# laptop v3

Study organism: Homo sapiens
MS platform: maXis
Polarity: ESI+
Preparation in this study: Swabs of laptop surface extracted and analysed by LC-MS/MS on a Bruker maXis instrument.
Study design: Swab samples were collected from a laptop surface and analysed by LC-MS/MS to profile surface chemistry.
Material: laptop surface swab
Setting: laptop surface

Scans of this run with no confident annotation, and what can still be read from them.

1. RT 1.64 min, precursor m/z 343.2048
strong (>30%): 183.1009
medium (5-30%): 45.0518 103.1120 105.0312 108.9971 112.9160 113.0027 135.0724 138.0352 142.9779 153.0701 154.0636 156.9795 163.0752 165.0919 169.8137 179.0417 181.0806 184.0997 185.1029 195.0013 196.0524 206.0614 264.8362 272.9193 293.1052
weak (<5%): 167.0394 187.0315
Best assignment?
Low-mass fragments fit 165.0919 C10H13O2+, 103.1120 C6H15O+.

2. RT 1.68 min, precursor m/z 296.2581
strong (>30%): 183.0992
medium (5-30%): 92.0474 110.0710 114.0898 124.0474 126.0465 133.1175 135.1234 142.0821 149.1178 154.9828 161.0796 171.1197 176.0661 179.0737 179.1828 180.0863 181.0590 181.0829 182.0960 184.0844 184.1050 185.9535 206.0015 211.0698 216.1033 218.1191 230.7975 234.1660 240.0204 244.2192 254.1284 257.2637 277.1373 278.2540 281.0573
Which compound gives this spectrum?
Best ion formula, uncertain: C18H34NO2+. Some main peaks are unassigned, so the spectrum may be mixed.

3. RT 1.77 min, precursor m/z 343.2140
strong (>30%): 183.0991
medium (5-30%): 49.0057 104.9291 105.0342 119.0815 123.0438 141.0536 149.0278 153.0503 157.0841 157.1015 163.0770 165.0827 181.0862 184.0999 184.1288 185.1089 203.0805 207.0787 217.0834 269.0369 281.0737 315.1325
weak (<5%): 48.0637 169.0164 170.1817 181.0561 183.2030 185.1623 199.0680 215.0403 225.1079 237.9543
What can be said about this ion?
Low-mass fragments fit 157.1015 C12H13+, 119.0815 C4H11N2O2+.

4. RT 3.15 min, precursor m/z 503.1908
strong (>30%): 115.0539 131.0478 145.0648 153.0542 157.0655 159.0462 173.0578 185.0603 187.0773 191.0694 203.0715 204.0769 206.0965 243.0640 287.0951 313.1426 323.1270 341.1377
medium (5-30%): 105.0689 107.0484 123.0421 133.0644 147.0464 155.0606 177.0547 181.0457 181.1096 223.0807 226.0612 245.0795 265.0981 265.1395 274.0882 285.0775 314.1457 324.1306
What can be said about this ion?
Best ion formula, uncertain: C26H31O10+.
Peaks: 341.1377 C20H21O5+; 323.1270 C20H19O4+; 313.1426 C19H21O4+; 285.0775 C16H13O5+; 245.0795 C14H13O4+; 243.0640 C14H11O4+; 226.0612 C14H10O3+•; 223.0807 C8H15O7+; 204.0769 C12H12O3+•; 203.0715 C12H11O3+; 191.0694 C11H11O3+; 185.0603 C12H9O2+; 177.0547 C10H9O3+; 157.0655 C11H9O+; 153.0542 C8H9O3+; 145.0648 C10H9O+; 133.0644 C9H9O+; 115.0539 C9H7+; 107.0484 C7H7O+; 105.0689 C8H9+

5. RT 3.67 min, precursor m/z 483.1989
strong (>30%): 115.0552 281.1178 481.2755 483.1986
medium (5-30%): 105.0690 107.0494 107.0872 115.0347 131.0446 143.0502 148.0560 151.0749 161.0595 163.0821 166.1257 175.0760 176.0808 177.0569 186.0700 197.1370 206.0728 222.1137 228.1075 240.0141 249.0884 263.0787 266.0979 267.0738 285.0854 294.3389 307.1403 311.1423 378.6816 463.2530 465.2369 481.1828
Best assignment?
Low-mass fragments fit 115.0552 C9H7+, 107.0494 C7H7O+.

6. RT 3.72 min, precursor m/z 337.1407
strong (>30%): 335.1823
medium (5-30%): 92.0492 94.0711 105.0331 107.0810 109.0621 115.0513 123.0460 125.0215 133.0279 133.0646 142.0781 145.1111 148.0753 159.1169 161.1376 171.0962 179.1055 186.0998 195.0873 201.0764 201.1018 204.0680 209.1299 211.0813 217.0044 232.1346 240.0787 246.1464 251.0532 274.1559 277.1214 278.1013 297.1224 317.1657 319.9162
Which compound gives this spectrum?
The ion is C19H22NaO4+. Another ion of the same compound would help confirm this. Some main peaks are unassigned, so the spectrum may be mixed.

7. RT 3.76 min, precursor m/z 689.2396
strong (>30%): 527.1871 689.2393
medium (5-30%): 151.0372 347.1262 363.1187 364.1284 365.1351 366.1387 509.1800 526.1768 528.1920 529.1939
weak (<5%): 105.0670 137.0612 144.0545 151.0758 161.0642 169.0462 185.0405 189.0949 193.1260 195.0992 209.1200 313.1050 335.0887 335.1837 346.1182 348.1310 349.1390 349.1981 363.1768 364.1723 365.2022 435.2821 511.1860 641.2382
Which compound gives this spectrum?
Best ion formula, uncertain: C32H42NaO15+.
Peaks: 689.2393 C32H42NaO15+ precursor; 527.1871 C26H32NaO10+; 509.1800 C26H30NaO9+; 365.1351 C20H22NaO5+; 151.0372 C6H8NaO3+

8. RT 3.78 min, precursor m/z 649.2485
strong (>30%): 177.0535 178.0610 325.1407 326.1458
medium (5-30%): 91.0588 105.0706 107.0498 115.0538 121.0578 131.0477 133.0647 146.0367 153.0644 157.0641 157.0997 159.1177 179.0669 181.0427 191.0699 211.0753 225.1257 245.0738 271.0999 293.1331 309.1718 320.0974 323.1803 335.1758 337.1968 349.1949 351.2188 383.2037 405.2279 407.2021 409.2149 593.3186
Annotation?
Mass differences fit C12H20O10 to 325.1407. Low-mass fragments fit 159.1177 C12H15+, 115.0538 C9H7+, 107.0498 C7H7O+, 105.0706 C8H9+.

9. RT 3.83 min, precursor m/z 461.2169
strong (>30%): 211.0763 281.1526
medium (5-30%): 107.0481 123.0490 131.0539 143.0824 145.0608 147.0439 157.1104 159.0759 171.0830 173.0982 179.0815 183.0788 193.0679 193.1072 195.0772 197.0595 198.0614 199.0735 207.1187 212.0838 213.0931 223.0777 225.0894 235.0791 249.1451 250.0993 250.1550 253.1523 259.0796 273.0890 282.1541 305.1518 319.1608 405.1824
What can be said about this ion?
Best ion formula, uncertain: C25H33O8+.

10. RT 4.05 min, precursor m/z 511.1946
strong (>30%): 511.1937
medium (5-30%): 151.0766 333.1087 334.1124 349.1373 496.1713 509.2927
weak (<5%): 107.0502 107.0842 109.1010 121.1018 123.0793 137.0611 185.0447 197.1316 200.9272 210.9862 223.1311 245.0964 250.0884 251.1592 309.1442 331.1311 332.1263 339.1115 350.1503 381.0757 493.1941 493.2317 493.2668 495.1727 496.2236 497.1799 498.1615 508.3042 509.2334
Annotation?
Best ion formula, uncertain: C26H32NaO9+.

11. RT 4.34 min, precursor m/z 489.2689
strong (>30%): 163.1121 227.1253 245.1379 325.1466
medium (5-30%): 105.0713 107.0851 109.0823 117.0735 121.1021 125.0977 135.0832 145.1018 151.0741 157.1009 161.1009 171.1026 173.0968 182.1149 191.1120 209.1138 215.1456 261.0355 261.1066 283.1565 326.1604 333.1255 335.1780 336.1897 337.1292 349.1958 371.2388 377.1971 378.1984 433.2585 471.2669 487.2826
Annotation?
The ion at 245.1379 would be the monomer if this is a proton-bound dimer. Low-mass fragments fit 163.1121 C11H15O+, 157.1009 C12H13+, 145.1018 C11H13+, 121.1021 C9H13+, 107.0851 C8H11+.

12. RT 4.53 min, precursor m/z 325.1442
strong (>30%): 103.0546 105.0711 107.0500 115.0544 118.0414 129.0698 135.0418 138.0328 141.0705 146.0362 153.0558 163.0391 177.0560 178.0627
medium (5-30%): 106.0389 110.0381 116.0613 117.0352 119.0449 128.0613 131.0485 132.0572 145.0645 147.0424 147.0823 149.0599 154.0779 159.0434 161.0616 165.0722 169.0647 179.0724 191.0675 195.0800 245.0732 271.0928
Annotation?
Best ion formula, uncertain: C20H21O4+.
Peaks: 195.0800 C14H11O+; 178.0627 C10H10O3+•; 169.0647 C12H9O+; 163.0391 C9H7O3+; 159.0434 C10H7O2+; 154.0779 C12H10+•; 149.0599 C9H9O2+; 146.0362 C9H6O2+•; 145.0645 C10H9O+; 141.0705 C11H9+; 132.0572 C9H8O+•; 131.0485 C9H7O+; 129.0698 C10H9+; 128.0613 C10H8+•; 118.0414 C8H6O+•; 116.0613 C9H8+•; 115.0544 C9H7+; 107.0500 C7H7O+; 103.0546 C8H7+
Chance of each structure for C20H20O4 [M+H]+: Licarin, CC=Cc1cc(OC)c2c(c1)C(C)C(c1ccc3c(c1)OCO3)O2, p=38%; C=CCc1cc(OC)c2c(c1)C(C)C(c1ccc3c(c1)OCO3)O2, p=5%; other, p=57%

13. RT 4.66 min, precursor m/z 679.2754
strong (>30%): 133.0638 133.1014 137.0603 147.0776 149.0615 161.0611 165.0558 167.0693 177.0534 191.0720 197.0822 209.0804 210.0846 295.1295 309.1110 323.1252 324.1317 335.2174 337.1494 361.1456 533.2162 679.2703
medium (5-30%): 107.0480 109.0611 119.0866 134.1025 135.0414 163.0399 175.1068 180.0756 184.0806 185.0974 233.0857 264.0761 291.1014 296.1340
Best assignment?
Mass differences fit C6H10O4 to 533.2162. Low-mass fragments fit 133.1014 C10H13+.

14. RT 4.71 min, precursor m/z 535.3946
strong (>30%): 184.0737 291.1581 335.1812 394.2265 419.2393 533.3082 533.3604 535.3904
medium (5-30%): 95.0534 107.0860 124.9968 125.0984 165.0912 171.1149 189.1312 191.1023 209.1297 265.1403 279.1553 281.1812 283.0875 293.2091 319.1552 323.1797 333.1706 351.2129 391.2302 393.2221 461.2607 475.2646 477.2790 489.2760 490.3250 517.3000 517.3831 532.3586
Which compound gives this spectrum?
Mass differences fit H2O to 517.3831. Low-mass fragments fit 107.0860 C8H11+.

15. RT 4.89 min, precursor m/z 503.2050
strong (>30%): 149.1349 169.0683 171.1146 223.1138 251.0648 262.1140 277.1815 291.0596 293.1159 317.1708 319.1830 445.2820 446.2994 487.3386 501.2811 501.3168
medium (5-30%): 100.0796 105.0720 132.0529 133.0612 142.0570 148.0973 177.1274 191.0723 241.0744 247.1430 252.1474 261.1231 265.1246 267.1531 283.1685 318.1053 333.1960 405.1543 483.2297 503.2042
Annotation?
Low-mass fragments fit 148.0973 C6H14NO3+.
